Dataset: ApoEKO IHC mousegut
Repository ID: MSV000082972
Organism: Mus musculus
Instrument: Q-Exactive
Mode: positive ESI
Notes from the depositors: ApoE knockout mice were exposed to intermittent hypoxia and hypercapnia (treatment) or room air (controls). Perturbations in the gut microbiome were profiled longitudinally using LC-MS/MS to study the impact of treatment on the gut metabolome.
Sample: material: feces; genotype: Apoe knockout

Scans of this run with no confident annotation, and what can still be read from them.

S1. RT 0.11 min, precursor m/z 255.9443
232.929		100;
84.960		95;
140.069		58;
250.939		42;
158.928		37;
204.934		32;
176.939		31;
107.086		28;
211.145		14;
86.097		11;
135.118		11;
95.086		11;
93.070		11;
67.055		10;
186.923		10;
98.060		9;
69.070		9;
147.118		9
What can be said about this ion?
Likely inorganic or metal-containing ion. (p = 0.80)

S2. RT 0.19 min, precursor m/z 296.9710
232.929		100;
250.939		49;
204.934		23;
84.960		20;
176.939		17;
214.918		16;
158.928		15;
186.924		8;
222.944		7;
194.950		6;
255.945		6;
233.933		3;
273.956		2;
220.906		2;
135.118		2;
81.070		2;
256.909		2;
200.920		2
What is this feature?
Likely inorganic or metal-containing ion. (p = 0.80)

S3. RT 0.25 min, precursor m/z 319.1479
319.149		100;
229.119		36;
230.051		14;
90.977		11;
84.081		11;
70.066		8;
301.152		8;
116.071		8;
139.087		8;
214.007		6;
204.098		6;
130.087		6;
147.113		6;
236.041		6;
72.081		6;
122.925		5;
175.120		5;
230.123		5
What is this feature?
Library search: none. No confident formula. By mass alone: 147.113 C6H15N2O2+, 139.087 C7H11N2O+, 130.087 C6H12NO2+, 116.071 C5H10NO2+, 84.081 C5H10N+, 72.081 C4H10N+, 70.066 C4H8N+. Commonly read as 84.081 (lysine or pipecolate immonium), 70.066 (proline immonium), though other structures fit.

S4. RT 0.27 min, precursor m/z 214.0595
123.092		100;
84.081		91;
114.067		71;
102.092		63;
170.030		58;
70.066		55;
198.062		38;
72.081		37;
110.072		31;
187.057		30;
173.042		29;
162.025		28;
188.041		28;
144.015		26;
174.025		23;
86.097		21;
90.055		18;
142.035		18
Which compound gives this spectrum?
Best ion formula, uncertain: C6H13KN3O3+. Another ion of the same compound would help confirm this.

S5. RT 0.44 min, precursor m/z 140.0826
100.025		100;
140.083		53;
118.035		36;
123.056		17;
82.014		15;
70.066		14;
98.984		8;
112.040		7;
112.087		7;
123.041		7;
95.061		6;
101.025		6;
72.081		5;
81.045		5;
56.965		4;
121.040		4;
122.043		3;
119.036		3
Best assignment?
Likely formula C6H9N3O ([M+H]+, ion C6H10N3O+). Some main peaks are unassigned, so the spectrum may be mixed.

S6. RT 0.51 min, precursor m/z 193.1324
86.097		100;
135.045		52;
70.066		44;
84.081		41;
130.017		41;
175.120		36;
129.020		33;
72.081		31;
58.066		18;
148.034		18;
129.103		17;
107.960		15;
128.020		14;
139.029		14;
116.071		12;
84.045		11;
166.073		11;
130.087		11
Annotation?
Best ion formula, uncertain: C11H17N2O+. (p = 0.80).
Fragment ions: 129.103 = C6H13N2O+ (loss of C5H4); 86.097 = C5H12N+; 84.081 = C5H10N+; 84.045 = C4H6NO+; 72.081 = C4H10N+; 70.066 = C4H8N+; 58.066 = C3H8N+

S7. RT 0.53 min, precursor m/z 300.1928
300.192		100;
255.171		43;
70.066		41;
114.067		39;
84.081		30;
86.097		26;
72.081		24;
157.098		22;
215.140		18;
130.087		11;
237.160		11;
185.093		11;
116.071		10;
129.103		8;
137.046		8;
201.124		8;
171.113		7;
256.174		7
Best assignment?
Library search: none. Tentative formulas, best first: C14H26N3O4+ (93% of fragment height). Top candidate: [M+H]+ of C14H25N3O4. Assuming C14H26N3O4+: peaks explained: 255.171 C13H23N2O3+, 237.160 C13H21N2O2+, 215.140 C10H19N2O3+, 201.124 C9H17N2O3+, 185.093 C8H13N2O3+, 171.113 C8H15N2O2+, 157.098 C7H13N2O2+, 130.087 C6H12NO2+, 129.103 C6H13N2O+, 114.067 C4H8N3O+, 86.097 C5H12N+, 84.081 C5H10N+, 72.081 C4H10N+, 70.066 C4H8N+. Precursor loses CH3NO to 255.171.

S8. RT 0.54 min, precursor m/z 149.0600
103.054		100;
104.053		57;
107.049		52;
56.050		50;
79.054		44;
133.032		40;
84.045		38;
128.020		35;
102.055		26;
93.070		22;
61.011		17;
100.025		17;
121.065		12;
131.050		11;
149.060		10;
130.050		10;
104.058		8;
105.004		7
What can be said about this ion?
The ion is C9H9O2+. Possibly formed in the source. Some main peaks are unassigned, so the spectrum may be mixed.

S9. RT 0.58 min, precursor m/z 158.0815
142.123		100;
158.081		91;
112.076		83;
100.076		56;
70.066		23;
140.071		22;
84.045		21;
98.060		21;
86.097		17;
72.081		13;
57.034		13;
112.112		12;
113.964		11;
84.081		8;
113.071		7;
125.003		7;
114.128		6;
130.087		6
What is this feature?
Likely formula C7H11NO3 ([M+H]+, ion C7H12NO3+). (p = 0.88).
Candidates for C7H11NO3 [M+H]+, with the chance of each: N-acetylproline, CC(=O)N1CCCC1C(=O)O, p=0.19; not listed, p=0.81
Fragment ions: 158.081 = precursor; 140.071 = C7H10NO2+ (loss of H2O); 130.087 = C6H12NO2+ (loss of CO); 112.076 = C6H10NO+ (loss of CH2O2); 100.076 = C5H10NO+ (loss of C2H2O2); 98.060 = C5H8NO+ (loss of C2H4O2); 86.097 = C5H12N+ (loss of C2O3); 84.081 = C5H10N+ (loss of C2H2O3); 84.045 = C4H6NO+ (loss of C3H6O2); 72.081 = C4H10N+ (loss of C3H2O3); 70.066 = C4H8N+ (loss of C3H4O3); 57.034 = C3H5O+

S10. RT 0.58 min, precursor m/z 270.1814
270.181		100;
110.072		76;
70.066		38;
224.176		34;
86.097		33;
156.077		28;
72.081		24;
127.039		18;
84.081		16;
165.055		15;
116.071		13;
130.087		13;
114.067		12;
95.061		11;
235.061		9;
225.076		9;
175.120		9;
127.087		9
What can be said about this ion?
Best ion formula, uncertain: C13H24N3O3+. (p = 0.62).
Fragment ions: 270.181 = precursor; 224.176 = C12H22N3O+ (loss of CH2O2); 156.077 = C6H10N3O2+; 130.087 = C6H12NO2+; 127.087 = C6H11N2O+; 127.039 = C6H7O3+; 116.071 = C5H10NO2+; 114.067 = C4H8N3O+; 110.072 = C5H8N3+; 95.061 = C5H7N2+; 86.097 = C5H12N+; 84.081 = C5H10N+; 72.081 = C4H10N+; 70.066 = C4H8N+

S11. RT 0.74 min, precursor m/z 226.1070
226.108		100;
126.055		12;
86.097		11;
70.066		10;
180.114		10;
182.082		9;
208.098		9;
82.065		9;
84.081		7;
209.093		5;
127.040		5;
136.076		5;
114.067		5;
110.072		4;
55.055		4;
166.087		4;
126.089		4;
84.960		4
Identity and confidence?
Best ion formula, uncertain: C11H16NO4+. (p = 0.83).
Fragment ions: 226.108 = precursor; 208.098 = C11H14NO3+ (loss of H2O); 182.082 = C9H12NO3+ (loss of C2H4O); 166.087 = C9H12NO2+ (loss of C2H4O2); 136.076 = C8H10NO+ (loss of C3H6O3); 127.040 = C6H7O3+ (loss of C5H9NO); 126.055 = C6H8NO2+; 86.097 = C5H12N+; 84.081 = C5H10N+; 82.065 = C5H8N+; 70.066 = C4H8N+; 55.055 = C4H7+

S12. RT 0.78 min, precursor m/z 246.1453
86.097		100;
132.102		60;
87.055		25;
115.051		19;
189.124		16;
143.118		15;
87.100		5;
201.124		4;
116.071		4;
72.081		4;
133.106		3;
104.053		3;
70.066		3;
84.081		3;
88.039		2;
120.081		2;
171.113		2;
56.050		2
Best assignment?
[M+H]+ of C10H19N3O4; a weak lead is Gly-Gly-Leu, CC(C)CC(NC(=O)CNC(=O)CN)C(=O)O or something close to it. Likely class: Carboxylic acids and derivatives. (p = 0.61).
Candidates for C10H19N3O4 [M+H]+, with the chance of each: Gly-Gly-Leu, CC(C)CC(NC(=O)CNC(=O)CN)C(=O)O, p=0.61; Gly-Gly-Ile, CCC(C)C(NC(=O)CNC(=O)CN)C(=O)O, p=0.04; not listed, p=0.35
Fragment ions: 201.124 = C9H17N2O3+ (loss of CH3NO); 189.124 = C8H17N2O3+ (loss of C2H3NO); 143.118 = C7H15N2O+; 132.102 = C6H14NO2+; 116.071 = C5H10NO2+; 115.051 = C4H7N2O2+; 87.055 = C3H7N2O+; 86.097 = C5H12N+; 72.081 = C4H10N+

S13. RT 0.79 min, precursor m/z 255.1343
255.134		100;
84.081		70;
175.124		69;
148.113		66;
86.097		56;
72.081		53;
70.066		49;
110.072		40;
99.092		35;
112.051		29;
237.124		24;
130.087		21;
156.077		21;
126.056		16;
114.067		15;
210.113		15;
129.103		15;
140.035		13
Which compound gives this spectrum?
Likely formula C12H18N2O4 ([M+H]+, ion C12H19N2O4+). (p = 0.71).
Fragment ions: 255.134 = precursor; 237.124 = C12H17N2O3+ (loss of H2O); 210.113 = C11H16NO3+ (loss of CH3NO); 175.124 = C11H15N2+ (loss of CH4O4); 148.113 = C10H14N+; 140.035 = C6H6NO3+; 130.087 = C6H12NO2+; 129.103 = C6H13N2O+; 126.056 = C6H8NO2+; 99.092 = C5H11N2+; 86.097 = C5H12N+; 84.081 = C5H10N+; 72.081 = C4H10N+; 70.066 = C4H8N+

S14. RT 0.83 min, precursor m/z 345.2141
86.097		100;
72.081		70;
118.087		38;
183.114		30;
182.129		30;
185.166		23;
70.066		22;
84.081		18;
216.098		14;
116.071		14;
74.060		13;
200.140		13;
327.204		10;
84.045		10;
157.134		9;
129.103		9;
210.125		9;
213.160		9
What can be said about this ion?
[M+H]+ of C15H28N4O5; a weak lead is Gln-Val-Val, CC(C)C(NC(=O)C(NC(=O)C(N)CCC(N)=O)C(C)C)C(=O)O or something close to it. (p = 0.50).
Candidates for C15H28N4O5 [M+H]+, with the chance of each: Gln-Val-Val, CC(C)C(NC(=O)C(NC(=O)C(N)CCC(N)=O)C(C)C)C(=O)O, p=0.39; not listed, p=0.61
Fragment ions: 327.204 = C15H27N4O4+ (loss of H2O); 216.098 = C8H14N3O4+; 213.160 = C11H21N2O2+; 210.125 = C10H16N3O2+; 200.140 = C9H18N3O2+; 185.166 = C10H21N2O+; 183.114 = C9H15N2O2+; 182.129 = C9H16N3O+; 157.134 = C8H17N2O+; 129.103 = C6H13N2O+; 118.087 = C5H12NO2+; 116.071 = C5H10NO2+; 86.097 = C5H12N+; 84.081 = C5H10N+; 84.045 = C4H6NO+; 74.060 = C3H8NO+; 72.081 = C4H10N+; 70.066 = C4H8N+

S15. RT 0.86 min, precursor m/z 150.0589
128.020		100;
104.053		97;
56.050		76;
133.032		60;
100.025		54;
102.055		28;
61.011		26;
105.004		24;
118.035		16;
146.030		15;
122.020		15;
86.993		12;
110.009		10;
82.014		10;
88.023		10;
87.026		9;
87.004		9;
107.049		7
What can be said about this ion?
The ion is C5H12NO2S+. Likely class: Carboxylic acids and derivatives. (p = 1.00).
Fragment ions: 133.032 = C5H9O2S+ (loss of NH3); 104.053 = C4H10NS+ (loss of CH2O2); 102.055 = C4H8NO2+ (loss of CH4S); 87.026 = C4H7S+ (loss of CH5NO2); 61.011 = C2H5S+ (loss of C3H7NO2); 56.050 = C3H6N+ (loss of C2H6O2S)

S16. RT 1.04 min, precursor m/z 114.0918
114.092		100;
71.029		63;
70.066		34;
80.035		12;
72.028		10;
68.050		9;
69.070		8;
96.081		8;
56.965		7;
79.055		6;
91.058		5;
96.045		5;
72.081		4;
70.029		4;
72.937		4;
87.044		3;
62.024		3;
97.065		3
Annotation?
Likely formula C6H11NO ([M+H]+, ion C6H12NO+).

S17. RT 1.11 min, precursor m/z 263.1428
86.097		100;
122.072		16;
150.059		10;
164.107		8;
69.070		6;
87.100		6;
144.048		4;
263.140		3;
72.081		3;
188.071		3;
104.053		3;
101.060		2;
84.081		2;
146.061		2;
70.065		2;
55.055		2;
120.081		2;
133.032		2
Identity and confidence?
[M+H]+ of C11H22N2O3S; probably Leu-met, CSCCC(NC(=O)C(N)CC(C)C)C(=O)O or a near isomer. Likely class: Carboxylic acids and derivatives. (p = 0.78).
Candidates for C11H22N2O3S [M+H]+, with the chance of each: Leu-met, CSCCC(NC(=O)C(N)CC(C)C)C(=O)O, p=0.42; H-Ile-Met-OH, CCC(C)C(N)C(=O)NC(CCSC)C(=O)O, p=0.08; not listed, p=0.50
Fragment ions: 164.107 = C10H14NO+ (loss of CH9NO2S); 150.059 = C5H12NO2S+; 86.097 = C5H12N+; 69.070 = C5H9+

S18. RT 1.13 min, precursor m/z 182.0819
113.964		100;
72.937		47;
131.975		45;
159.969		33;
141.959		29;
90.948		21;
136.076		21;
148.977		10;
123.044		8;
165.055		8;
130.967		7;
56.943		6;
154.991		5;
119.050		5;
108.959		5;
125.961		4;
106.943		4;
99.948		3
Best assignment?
The ion is C9H12NO3+. Some main peaks are unassigned, so the spectrum may be mixed.

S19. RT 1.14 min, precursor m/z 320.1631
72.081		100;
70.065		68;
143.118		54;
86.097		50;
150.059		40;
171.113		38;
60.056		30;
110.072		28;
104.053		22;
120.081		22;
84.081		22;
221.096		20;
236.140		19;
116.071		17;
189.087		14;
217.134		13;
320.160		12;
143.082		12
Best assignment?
Likely formula C13H25N3O4S ([M+H]+, ion C13H26N3O4S+). (p = 0.97).
Candidates for C13H25N3O4S [M+H]+, with the chance of each: Val-Ala-Met, CSCCC(NC(=O)C(C)NC(=O)C(N)C(C)C)C(=O)O, p=0.28; not listed, p=0.72
Fragment ions: 236.140 = C12H18N3O2+ (loss of CH8O2S); 221.096 = C8H17N2O3S+ (loss of C5H9NO); 217.134 = C13H17N2O+; 189.087 = C7H13N2O4+; 171.113 = C8H15N2O2+; 150.059 = C5H12NO2S+; 143.118 = C7H15N2O+; 143.082 = C6H11N2O2+; 120.081 = C8H10N+; 116.071 = C5H10NO2+; 110.072 = C5H8N3+; 104.053 = C4H10NS+; 86.097 = C5H12N+; 84.081 = C5H10N+; 72.081 = C4H10N+; 70.065 = C4H8N+

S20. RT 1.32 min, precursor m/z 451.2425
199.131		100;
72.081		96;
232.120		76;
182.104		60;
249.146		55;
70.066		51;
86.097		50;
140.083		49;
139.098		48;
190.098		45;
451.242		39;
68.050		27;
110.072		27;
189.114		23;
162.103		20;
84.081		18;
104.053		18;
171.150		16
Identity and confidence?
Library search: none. Tentative formulas, best first: C19H31N8O5+ (97% of fragment height). By mass alone: 171.150 C9H19N2O+, 162.103 C9H12N3+, 140.083 C6H10N3O+, 139.098 C6H11N4+, 110.072 C5H8N3+, 86.097 C5H12N+, 84.081 C5H10N+, 72.081 C4H10N+, 70.066 C4H8N+, 68.050 C4H6N+. Commonly read as 110.072 (histidine immonium), 86.097 (leucine or isoleucine immonium), 84.081 (lysine or pipecolate immonium), though other structures fit.

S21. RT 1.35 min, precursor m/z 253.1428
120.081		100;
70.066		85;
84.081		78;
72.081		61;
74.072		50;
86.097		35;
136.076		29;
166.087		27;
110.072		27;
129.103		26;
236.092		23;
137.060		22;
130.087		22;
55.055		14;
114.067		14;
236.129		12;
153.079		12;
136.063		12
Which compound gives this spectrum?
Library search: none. No confident formula. By mass alone: 137.060 C8H9O2+, 136.063 C5H6N5+, 130.087 C6H12NO2+, 129.103 C6H13N2O+, 120.081 C8H10N+, 114.067 C4H8N3O+, 110.072 C5H8N3+, 86.097 C5H12N+, 84.081 C5H10N+, 74.072 C2H8N3+, 72.081 C4H10N+, 70.066 C4H8N+, 55.055 C4H7+. Commonly read as 120.081 (phenylalanine immonium), 110.072 (histidine immonium), 86.097 (leucine or isoleucine immonium), though other structures fit.

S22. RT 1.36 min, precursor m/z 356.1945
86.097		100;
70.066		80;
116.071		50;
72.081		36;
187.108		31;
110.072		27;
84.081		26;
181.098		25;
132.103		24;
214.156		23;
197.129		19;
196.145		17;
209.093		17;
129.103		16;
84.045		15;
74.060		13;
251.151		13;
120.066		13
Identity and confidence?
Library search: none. No confident formula. By mass alone: 132.103 C6H14NO2+, 129.103 C6H13N2O+, 120.066 C4H10NO3+, 116.071 C5H10NO2+, 110.072 C5H8N3+, 86.097 C5H12N+, 84.081 C5H10N+, 84.045 C4H6NO+, 74.060 C3H8NO+, 72.081 C4H10N+, 70.066 C4H8N+. Commonly read as 110.072 (histidine immonium), 86.097 (leucine or isoleucine immonium), 84.081 (lysine or pipecolate immonium), though other structures fit.

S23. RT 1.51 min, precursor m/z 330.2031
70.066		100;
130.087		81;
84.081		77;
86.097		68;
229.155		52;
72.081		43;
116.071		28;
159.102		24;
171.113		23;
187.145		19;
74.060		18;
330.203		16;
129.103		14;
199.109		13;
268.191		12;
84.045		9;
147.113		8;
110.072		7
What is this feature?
Likely formula C15H27N3O5 ([M+H]+, ion C15H28N3O5+). (p = 0.87).
Fragment ions: 330.203 = precursor; 229.155 = C11H21N2O3+; 199.109 = C9H15N2O3+; 187.145 = C9H19N2O2+; 171.113 = C8H15N2O2+; 159.102 = C8H15O3+; 147.113 = C6H15N2O2+; 130.087 = C6H12NO2+; 129.103 = C6H13N2O+; 116.071 = C5H10NO2+; 110.072 = C5H8N3+; 86.097 = C5H12N+; 84.081 = C5H10N+; 84.045 = C4H6NO+; 74.060 = C3H8NO+; 72.081 = C4H10N+; 70.066 = C4H8N+

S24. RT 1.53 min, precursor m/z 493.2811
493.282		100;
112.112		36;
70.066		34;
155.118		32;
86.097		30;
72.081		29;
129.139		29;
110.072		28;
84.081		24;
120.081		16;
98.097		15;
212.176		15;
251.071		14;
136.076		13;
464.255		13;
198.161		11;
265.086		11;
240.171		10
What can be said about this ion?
[M+H]+ of C28H36N4O4; a weak lead is O=C1CC2NCCCNCCCCN(CCCN1)C(=O)C1c3c(cccc32)OC1c1ccc(O)cc1 or something close to it. (p = 0.51).
Candidates for C28H36N4O4 [M+H]+, with the chance of each: O=C1C2c3cc(ccc3OC2c2ccc(O)cc2)C2CC(O)=NCCCN1CCCCNCCCN2, p=0.30; O=C1CC2NCCCNCCCCN(CCCN1)C(=O)C1c3c(cccc32)OC1c1ccc(O)cc1, p=0.18; O=C1CC2NCCCNCCCCN(CCCN1)C(=O)C=Cc1ccc(O)c(c1)Oc1ccc2cc1, p=0.08; not listed, p=0.44
Fragment ions: 493.282 = precursor; 464.255 = C27H34N3O4+ (loss of CH3N); 265.086 = C17H13O3+; 251.071 = C16H11O3+; 240.171 = C12H22N3O2+; 212.176 = C11H22N3O+; 198.161 = C10H20N3O+; 155.118 = C8H15N2O+; 136.076 = C8H10NO+; 129.139 = C7H17N2+; 120.081 = C8H10N+; 112.112 = C7H14N+; 110.072 = C5H8N3+; 98.097 = C6H12N+; 86.097 = C5H12N+; 84.081 = C5H10N+; 72.081 = C4H10N+; 70.066 = C4H8N+

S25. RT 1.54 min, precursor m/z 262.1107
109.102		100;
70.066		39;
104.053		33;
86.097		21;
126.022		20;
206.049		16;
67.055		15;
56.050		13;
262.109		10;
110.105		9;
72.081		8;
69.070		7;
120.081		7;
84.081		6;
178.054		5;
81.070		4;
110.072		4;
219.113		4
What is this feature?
Best ion formula, uncertain: C11H20NO4S+. (p = 0.73).
Fragment ions: 262.109 = precursor; 206.049 = C7H12NO4S+ (loss of C4H8); 178.054 = C6H12NO3S+ (loss of C5H8O); 126.022 = C2H8NO3S+; 120.081 = C8H10N+; 109.102 = C8H13+; 104.053 = C4H10NS+; 86.097 = C5H12N+; 84.081 = C5H10N+; 81.070 = C6H9+; 72.081 = C4H10N+; 70.066 = C4H8N+; 69.070 = C5H9+; 67.055 = C5H7+; 56.050 = C3H6N+
